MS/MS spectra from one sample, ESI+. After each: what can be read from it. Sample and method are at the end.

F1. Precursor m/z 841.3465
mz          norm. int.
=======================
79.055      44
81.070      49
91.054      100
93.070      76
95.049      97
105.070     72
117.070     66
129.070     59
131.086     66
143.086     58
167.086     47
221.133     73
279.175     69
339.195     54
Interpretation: By mass alone: 143.086 C11H11+, 131.086 C10H11+, 129.070 C10H9+, 117.070 C9H9+, 105.070 C8H9+, 93.070 C7H9+, 91.054 C7H7+, 81.070 C6H9+, 79.055 C6H7+. Formula: undetermined. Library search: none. Retention time: 3.6 min.

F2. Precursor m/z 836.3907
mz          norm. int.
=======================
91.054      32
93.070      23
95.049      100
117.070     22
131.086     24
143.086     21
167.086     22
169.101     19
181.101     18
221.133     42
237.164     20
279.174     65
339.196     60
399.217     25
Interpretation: By mass alone: 169.101 C13H13+, 143.086 C11H11+, 131.086 C10H11+, 117.070 C9H9+, 93.070 C7H9+, 91.054 C7H7+. Formula: undetermined. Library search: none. Retention time: 3.6 min.

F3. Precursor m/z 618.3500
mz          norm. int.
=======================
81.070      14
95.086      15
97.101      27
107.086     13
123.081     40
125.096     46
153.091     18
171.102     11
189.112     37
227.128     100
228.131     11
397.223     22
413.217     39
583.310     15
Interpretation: Precursor loses H2O + NH3 to 583.310. By mass alone: 107.086 C8H11+, 97.101 C7H13+, 95.086 C7H11+, 81.070 C6H9+. Formula candidates: C30H52NO12+ (score 0.22, explains 93%). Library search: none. Retention time: 3.6 min.

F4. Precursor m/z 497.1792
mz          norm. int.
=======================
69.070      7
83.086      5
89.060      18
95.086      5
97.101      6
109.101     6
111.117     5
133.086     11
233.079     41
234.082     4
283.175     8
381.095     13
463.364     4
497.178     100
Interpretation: C25H30NaO9+; most likely C25H30O9 as [M+Na]+. No structure assigned. This scan alone may not settle the call. Retention time: 3.6 min.
Peak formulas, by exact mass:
  69.070 C5H9+
  83.086 C6H11+
  89.060 C4H9O2+
  95.086 C7H11+
  97.101 C7H13+
  109.101 C8H13+
  111.117 C8H15+
  133.086 C6H13O3+
  233.079 C11H14NaO4+
  381.095 C19H18NaO7+
  497.178 precursor

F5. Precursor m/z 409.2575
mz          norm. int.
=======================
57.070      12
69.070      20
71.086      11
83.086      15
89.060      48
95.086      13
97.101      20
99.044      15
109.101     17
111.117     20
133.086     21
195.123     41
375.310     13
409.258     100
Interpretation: By mass alone: 111.117 C8H15+, 109.101 C8H13+, 97.101 C7H13+, 95.086 C7H11+, 89.060 C4H9O2+, 83.086 C6H11+, 71.086 C5H11+, 69.070 C5H9+, 57.070 C4H9+. Formula candidates: C23H37O6+ (score 0.49, explains 95%). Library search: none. Retention time: 3.6 min.

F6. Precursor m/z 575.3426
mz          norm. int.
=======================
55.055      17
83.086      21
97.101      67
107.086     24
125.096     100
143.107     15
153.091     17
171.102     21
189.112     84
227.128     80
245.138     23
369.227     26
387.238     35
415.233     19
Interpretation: Tentative composition C29H51O11+. Retention time: 3.6 min.
Peak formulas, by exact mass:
  55.055 C4H7+
  83.086 C6H11+
  97.101 C7H13+
  107.086 C8H11+
  125.096 C8H13O+
  143.107 C8H15O2+
  153.091 C9H13O2+
  171.102 C9H15O3+
  189.112 C9H17O4+
  227.128 C12H19O4+
  245.138 C12H21O5+
  369.227 C20H33O6+
  387.238 C20H35O7+
  415.233 C21H35O8+

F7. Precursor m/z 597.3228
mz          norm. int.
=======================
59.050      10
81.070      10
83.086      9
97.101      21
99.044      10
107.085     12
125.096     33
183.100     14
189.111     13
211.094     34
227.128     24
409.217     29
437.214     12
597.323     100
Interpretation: Tentative composition C29H50NaO11+. Retention time: 3.6 min.
Peak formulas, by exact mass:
  59.050 C3H7O+
  81.070 C6H9+
  83.086 C6H11+
  97.101 C7H13+
  99.044 C5H7O2+
  107.085 C8H11+
  125.096 C8H13O+
  183.100 C8H16NaO3+
  189.111 C9H17O4+
  211.094 C9H16NaO4+
  227.128 C12H19O4+
  409.217 C20H34NaO7+
  437.214 C21H34NaO8+
  597.323 precursor

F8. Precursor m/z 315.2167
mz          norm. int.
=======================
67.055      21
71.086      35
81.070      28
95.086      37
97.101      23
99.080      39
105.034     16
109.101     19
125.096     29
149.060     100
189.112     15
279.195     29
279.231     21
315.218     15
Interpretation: C17H31O5+; most likely C17H30O5 as [M+H]+. No structure assigned. Retention time: 3.6 min.
Peak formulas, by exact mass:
  67.055 C5H7+
  71.086 C5H11+
  81.070 C6H9+
  95.086 C7H11+
  97.101 C7H13+
  99.080 C6H11O+
  105.034 C7H5O+
  109.101 C8H13+
  125.096 C8H13O+
  149.060 C9H9O2+
  189.112 C9H17O4+
  279.195 C17H27O3+ (loss of 2 H2O)
  315.218 precursor

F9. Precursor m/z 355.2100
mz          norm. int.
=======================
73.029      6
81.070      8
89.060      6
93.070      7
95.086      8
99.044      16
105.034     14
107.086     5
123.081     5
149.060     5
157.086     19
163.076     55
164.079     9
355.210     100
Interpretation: Tentative composition C19H31O6+. Another ion of the same compound would help confirm this. Retention time: 3.6 min.
Peak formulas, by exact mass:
  73.029 C3H5O2+
  81.070 C6H9+
  89.060 C4H9O2+
  93.070 C7H9+
  95.086 C7H11+
  99.044 C5H7O2+
  105.034 C7H5O+
  107.086 C8H11+
  123.081 C8H11O+
  149.060 C9H9O2+
  157.086 C8H13O3+
  163.076 C10H11O2+
  355.210 precursor

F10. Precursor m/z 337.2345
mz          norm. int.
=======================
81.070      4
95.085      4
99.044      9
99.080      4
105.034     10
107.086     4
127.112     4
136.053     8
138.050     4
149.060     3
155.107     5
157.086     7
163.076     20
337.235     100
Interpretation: C18H34NaO4+; most likely C18H34O4 as [M+Na]+. No structure assigned. This scan alone may not settle the call. Retention time: 3.6 min.
Peak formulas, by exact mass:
  81.070 C6H9+
  95.085 C7H11+
  99.044 C5H7O2+
  99.080 C6H11O+
  105.034 C7H5O+
  107.086 C8H11+
  127.112 C8H15O+
  155.107 C9H15O2+
  157.086 C8H13O3+
  337.235 precursor

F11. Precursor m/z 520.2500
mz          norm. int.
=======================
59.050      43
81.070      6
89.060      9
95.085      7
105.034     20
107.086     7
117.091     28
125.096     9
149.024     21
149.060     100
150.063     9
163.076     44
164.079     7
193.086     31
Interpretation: Tentative composition C27H38NO9+. Retention time: 3.6 min.
Peak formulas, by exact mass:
  59.050 C3H7O+
  81.070 C6H9+
  89.060 C4H9O2+
  95.085 C7H11+
  105.034 C7H5O+
  107.086 C8H11+
  117.091 C6H13O2+
  125.096 C8H13O+
  149.024 C8H5O3+
  149.060 C9H9O2+
  163.076 C10H11O2+
  193.086 C11H13O3+

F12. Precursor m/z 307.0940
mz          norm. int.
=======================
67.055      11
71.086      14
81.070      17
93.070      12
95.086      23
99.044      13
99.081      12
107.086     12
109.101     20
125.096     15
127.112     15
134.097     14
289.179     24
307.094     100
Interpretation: C17H16NaO4+; most likely C17H16O4 as [M+Na]+. No structure assigned. Retention time: 3.6 min.
Peak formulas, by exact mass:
  67.055 C5H7+
  71.086 C5H11+
  81.070 C6H9+
  93.070 C7H9+
  95.086 C7H11+
  99.044 C5H7O2+
  99.081 C6H11O+
  107.086 C8H11+
  307.094 precursor

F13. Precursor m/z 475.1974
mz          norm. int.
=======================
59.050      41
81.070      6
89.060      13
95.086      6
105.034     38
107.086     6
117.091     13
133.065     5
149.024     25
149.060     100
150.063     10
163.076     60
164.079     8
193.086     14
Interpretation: [M+H]+ of C25H30O9; a weak lead is O=C(OCCOCCOCCOCCOCCOC(=O)c1ccccc1)C(=O)c1ccccc1 or something close to it. Retention time: 3.6 min.
Candidates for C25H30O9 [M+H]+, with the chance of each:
  O=C(OCCOCCOCCOCCOCCOC(=O)c1ccccc1)C(=O)c1ccccc1 (0.16)
  other (0.84)
Peak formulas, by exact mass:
  59.050 C3H7O+
  81.070 C6H9+
  89.060 C4H9O2+
  95.086 C7H11+
  105.034 C7H5O+
  107.086 C8H11+
  117.091 C6H13O2+
  133.065 C9H9O+
  149.024 C8H5O3+
  149.060 C9H9O2+
  163.076 C10H11O2+
  193.086 C11H13O3+

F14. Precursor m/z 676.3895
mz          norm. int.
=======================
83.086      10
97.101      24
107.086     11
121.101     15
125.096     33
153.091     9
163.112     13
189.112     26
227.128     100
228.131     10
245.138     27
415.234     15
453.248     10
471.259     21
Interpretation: By mass alone: 121.101 C9H13+, 107.086 C8H11+, 97.101 C7H13+, 83.086 C6H11+. Formula candidates: C33H58NO13+ (score 0.20, explains 96%). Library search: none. Retention time: 3.6 min.

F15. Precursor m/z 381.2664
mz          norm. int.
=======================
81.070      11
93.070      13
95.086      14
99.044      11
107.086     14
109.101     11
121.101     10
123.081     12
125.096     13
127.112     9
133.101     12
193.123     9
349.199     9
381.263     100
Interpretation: Tentative composition C22H37O5+. Another ion of the same compound would help confirm this. Retention time: 3.6 min.
Peak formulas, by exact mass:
  81.070 C6H9+
  93.070 C7H9+
  95.086 C7H11+
  99.044 C5H7O2+
  107.086 C8H11+
  109.101 C8H13+
  121.101 C9H13+
  123.081 C8H11O+
  125.096 C8H13O+
  127.112 C8H15O+
  133.101 C10H13+
  193.123 C12H17O2+
  381.263 precursor

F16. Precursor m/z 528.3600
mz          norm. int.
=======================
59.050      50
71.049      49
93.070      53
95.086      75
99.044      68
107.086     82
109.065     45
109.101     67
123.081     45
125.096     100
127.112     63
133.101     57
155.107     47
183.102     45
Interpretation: By mass alone: 133.101 C10H13+, 109.101 C8H13+, 107.086 C8H11+, 95.086 C7H11+, 93.070 C7H9+, 71.049 C4H7O+, 59.050 C3H7O+. Formula candidates: C32H51NO3P+ (score 0.09, explains 100%). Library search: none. Retention time: 3.6 min.

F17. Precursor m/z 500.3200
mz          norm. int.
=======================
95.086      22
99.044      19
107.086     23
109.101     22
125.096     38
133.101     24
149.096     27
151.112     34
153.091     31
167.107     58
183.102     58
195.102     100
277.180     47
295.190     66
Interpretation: C26H46NO8+; most likely C26H42O8 as [M+NH4]+. No structure assigned. This scan alone may not settle the call. Retention time: 3.6 min.
Peak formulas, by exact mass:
  95.086 C7H11+
  99.044 C5H7O2+
  107.086 C8H11+
  109.101 C8H13+
  125.096 C8H13O+
  133.101 C10H13+
  149.096 C10H13O+
  151.112 C10H15O+
  153.091 C9H13O2+
  167.107 C10H15O2+
  183.102 C10H15O3+
  195.102 C11H15O3+
  277.180 C17H25O3+
  295.190 C17H27O4+

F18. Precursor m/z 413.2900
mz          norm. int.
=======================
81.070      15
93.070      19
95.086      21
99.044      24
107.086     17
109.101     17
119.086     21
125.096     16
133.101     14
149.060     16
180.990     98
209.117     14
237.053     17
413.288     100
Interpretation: Tentative composition C23H41O6+. This scan alone may not settle the call. Retention time: 3.6 min.
Peak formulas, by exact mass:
  81.070 C6H9+
  93.070 C7H9+
  95.086 C7H11+
  99.044 C5H7O2+
  107.086 C8H11+
  109.101 C8H13+
  119.086 C9H11+
  125.096 C8H13O+
  133.101 C10H13+
  149.060 C9H9O2+
  209.117 C12H17O3+
  413.288 precursor

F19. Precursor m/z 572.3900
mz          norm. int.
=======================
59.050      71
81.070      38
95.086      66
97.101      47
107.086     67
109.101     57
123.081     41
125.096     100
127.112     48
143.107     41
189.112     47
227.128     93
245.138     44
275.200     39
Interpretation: By mass alone: 109.101 C8H13+, 107.086 C8H11+, 97.101 C7H13+, 95.086 C7H11+, 81.070 C6H9+, 59.050 C3H7O+. Formula candidates: C29H54N3O8+ (score 0.13, explains 100%). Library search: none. Retention time: 3.7 min.

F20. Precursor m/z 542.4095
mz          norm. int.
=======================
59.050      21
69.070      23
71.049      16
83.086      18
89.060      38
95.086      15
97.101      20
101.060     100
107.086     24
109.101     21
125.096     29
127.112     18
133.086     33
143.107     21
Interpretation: By mass alone: 109.101 C8H13+, 107.086 C8H11+, 97.101 C7H13+, 95.086 C7H11+, 89.060 C4H9O2+, 83.086 C6H11+, 69.070 C5H9+, 59.050 C3H7O+. Formula: undetermined. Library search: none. Retention time: 3.7 min.

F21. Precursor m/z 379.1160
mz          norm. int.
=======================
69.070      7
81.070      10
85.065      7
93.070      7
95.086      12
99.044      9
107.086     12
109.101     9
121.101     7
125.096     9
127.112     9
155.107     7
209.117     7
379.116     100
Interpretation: C20H20NaO6+; most likely C20H20O6 as [M+Na]+. No structure assigned. Retention time: 3.7 min.
Candidates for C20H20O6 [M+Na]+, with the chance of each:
  Pluviatilol, COc1cc(C2OCC3C(c4ccc5c(c4)OCO5)OCC23)ccc1O (0.15)
  other (0.85)
Peak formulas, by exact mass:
  69.070 C5H9+
  81.070 C6H9+
  85.065 C5H9O+
  93.070 C7H9+
  95.086 C7H11+
  99.044 C5H7O2+
  107.086 C8H11+
  109.101 C8H13+
  121.101 C9H13+
  125.096 C8H13O+
  127.112 C8H15O+
  155.107 C9H15O2+
  209.117 C12H17O3+
  379.116 precursor

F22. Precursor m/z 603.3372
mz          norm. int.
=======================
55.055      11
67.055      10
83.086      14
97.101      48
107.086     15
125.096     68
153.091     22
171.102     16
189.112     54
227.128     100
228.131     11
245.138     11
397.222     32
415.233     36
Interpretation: Tentative composition C30H51O12+. Retention time: 3.7 min.
Peak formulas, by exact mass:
  55.055 C4H7+
  67.055 C5H7+
  83.086 C6H11+
  97.101 C7H13+
  107.086 C8H11+
  125.096 C8H13O+
  153.091 C9H13O2+
  171.102 C9H15O3+
  189.112 C9H17O4+
  227.128 C12H19O4+
  245.138 C12H21O5+
  397.222 C21H33O7+
  415.233 C21H35O8+

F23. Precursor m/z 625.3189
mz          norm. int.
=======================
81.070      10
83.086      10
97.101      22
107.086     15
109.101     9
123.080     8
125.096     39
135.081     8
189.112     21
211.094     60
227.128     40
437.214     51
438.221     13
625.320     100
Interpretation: Tentative composition C30H50NaO12+. Retention time: 3.7 min.
Peak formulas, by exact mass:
  81.070 C6H9+
  83.086 C6H11+
  97.101 C7H13+
  107.086 C8H11+
  109.101 C8H13+
  123.080 C8H11O+
  125.096 C8H13O+
  135.081 C9H11O+
  189.112 C9H17O4+
  211.094 C9H16NaO4+
  227.128 C12H19O4+
  438.221 C21H35NaO8+•
  625.320 precursor

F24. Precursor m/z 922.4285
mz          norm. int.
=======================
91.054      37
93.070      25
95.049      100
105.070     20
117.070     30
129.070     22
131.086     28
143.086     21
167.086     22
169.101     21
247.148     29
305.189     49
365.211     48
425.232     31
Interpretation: By mass alone: 169.101 C13H13+, 143.086 C11H11+, 131.086 C10H11+, 129.070 C10H9+, 117.070 C9H9+, 105.070 C8H9+, 93.070 C7H9+, 91.054 C7H7+. Formula: undetermined. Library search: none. Retention time: 3.7 min.

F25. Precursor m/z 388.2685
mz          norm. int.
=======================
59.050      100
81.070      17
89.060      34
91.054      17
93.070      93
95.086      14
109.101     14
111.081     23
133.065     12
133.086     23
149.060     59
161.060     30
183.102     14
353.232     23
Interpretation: C20H38NO6+; most likely C20H34O6 as [M+NH4]+. No structure assigned. Retention time: 3.7 min.
Peak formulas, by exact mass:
  59.050 C3H7O+
  81.070 C6H9+
  89.060 C4H9O2+
  91.054 C7H7+
  93.070 C7H9+
  95.086 C7H11+
  109.101 C8H13+
  111.081 C7H11O+
  133.065 C9H9O+
  133.086 C6H13O3+
  149.060 C9H9O2+
  161.060 C10H9O2+
  183.102 C10H15O3+
  353.232 C20H33O5+ (loss of H2O + NH3)

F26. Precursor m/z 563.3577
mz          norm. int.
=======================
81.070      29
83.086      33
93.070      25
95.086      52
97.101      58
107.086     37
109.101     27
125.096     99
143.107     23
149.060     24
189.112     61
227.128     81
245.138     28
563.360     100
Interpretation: Tentative composition C30H52NaO8+. This scan alone may not settle the call. Retention time: 3.7 min.
Peak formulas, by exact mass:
  81.070 C6H9+
  83.086 C6H11+
  93.070 C7H9+
  95.086 C7H11+
  97.101 C7H13+
  107.086 C8H11+
  109.101 C8H13+
  125.096 C8H13O+
  143.107 C8H15O2+
  149.060 C9H9O2+
  189.112 C9H17O4+
  227.128 C12H19O4+
  563.360 precursor

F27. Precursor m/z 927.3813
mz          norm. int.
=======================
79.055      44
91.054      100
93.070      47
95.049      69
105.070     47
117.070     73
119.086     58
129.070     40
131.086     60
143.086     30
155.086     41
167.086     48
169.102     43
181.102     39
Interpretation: By mass alone: 169.102 C13H13+, 155.086 C12H11+, 143.086 C11H11+, 131.086 C10H11+, 129.070 C10H9+, 119.086 C9H11+, 117.070 C9H9+, 105.070 C8H9+, 93.070 C7H9+, 91.054 C7H7+, 79.055 C6H7+. Formula: undetermined. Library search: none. Retention time: 3.7 min.

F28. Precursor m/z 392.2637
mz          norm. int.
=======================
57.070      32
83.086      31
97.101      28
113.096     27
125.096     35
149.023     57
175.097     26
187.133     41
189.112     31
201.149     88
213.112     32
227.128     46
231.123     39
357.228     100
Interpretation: Tentative composition C19H38NO7+. Retention time: 3.7 min.
Peak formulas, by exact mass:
  57.070 C4H9+
  83.086 C6H11+
  97.101 C7H13+
  113.096 C7H13O+
  125.096 C8H13O+
  149.023 C8H5O3+
  175.097 C8H15O4+
  187.133 C10H19O3+
  189.112 C9H17O4+
  201.149 C11H21O3+
  213.112 C11H17O4+
  231.123 C11H19O5+
  357.228 C19H33O6+ (loss of H2O + NH3)

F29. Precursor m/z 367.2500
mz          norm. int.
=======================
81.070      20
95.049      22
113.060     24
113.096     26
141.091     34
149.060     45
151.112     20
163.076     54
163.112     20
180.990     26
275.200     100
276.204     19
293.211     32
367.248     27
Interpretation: Tentative composition C21H35O5+. This scan alone may not settle the call. Retention time: 3.7 min.
Peak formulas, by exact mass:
  81.070 C6H9+
  95.049 C6H7O+
  113.060 C6H9O2+
  113.096 C7H13O+
  141.091 C8H13O2+
  149.060 C9H9O2+
  151.112 C10H15O+
  163.076 C10H11O2+
  163.112 C11H15O+
  275.200 C18H27O2+ (loss of C3H8O3)
  293.211 C18H29O3+ (loss of C3H6O2)
  367.248 precursor

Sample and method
Species: Homo sapiens
MS platform: Q Exactive
Method: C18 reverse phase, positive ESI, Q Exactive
Material: feces
Time: day 8
Extract: ethanol-water (9:1)
